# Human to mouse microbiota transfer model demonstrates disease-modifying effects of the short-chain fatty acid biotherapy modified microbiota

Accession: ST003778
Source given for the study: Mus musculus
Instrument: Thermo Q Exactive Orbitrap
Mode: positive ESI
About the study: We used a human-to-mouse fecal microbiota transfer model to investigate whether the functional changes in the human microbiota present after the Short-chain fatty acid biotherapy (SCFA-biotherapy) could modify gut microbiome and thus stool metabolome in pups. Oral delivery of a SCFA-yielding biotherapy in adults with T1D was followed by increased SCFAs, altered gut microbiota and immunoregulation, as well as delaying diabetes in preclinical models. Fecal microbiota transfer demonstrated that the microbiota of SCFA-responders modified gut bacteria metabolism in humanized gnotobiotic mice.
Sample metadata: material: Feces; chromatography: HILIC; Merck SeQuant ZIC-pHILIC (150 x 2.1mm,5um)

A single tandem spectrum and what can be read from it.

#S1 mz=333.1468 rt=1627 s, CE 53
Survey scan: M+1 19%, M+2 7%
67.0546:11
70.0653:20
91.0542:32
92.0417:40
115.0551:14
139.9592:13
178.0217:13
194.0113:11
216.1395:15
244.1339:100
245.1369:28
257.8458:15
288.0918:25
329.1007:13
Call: Fragments with one fitting formula: 91.0542 C7H7+, 70.0653 C4H8N+, 67.0546 C5H7+.
